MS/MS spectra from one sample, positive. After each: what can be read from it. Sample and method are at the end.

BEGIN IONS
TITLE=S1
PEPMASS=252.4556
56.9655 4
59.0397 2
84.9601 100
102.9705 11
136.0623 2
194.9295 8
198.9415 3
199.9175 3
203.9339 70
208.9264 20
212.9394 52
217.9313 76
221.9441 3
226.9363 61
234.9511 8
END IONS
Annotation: Reads as inorganic or metal-containing ion. RT 3.1 min.

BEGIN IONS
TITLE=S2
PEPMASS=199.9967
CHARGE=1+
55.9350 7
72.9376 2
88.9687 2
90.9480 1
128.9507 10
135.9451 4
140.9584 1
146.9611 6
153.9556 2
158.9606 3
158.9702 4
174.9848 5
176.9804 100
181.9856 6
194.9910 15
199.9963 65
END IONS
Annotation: Reads as inorganic or metal-containing ion. RT 3.1 min.

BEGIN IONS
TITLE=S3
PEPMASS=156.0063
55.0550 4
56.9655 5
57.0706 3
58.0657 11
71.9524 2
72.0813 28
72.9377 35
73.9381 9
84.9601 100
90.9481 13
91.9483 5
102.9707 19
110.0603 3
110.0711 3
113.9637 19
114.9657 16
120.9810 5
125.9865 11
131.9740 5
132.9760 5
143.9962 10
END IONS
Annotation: Reads as inorganic or metal-containing ion. RT 3.1 min.

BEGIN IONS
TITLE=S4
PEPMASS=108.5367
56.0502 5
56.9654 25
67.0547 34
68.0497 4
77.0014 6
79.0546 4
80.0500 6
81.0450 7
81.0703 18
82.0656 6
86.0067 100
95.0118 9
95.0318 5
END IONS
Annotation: No confident formula. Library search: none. RT 3.2 min.

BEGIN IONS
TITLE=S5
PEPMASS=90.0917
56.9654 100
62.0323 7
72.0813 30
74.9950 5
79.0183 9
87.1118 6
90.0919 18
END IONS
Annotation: The ion is C4H12NO+. This scan alone may not settle the call. Some main peaks are unassigned, so the spectrum may be mixed. RT 3.2 min.

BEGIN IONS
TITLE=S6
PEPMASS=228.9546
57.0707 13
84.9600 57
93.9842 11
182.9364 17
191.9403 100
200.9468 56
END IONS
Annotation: Reads as inorganic or metal-containing ion. RT 3.2 min.

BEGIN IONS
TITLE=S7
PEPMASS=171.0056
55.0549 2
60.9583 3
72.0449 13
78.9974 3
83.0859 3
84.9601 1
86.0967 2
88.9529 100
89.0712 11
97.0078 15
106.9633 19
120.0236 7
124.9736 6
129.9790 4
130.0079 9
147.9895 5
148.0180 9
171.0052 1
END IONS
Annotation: No confident formula. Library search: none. RT 3.2 min.

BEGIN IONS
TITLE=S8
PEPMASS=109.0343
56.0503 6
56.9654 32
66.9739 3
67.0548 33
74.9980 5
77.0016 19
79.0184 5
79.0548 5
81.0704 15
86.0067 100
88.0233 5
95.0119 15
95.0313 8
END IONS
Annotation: No confident formula. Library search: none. RT 3.2 min.

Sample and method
Mass spectrometer: Q Exactive Plus
Sample: method: C18 reverse phase, positive mode, Q Exactive Plus; state: MO; setting: city: Blue Springs; material: backyard soil; extract: methanol/dichloromethane/ethyl acetate/acetonitrile 1:1:1:1
Dataset: Universtiy of Oklahoma USA soils 2019
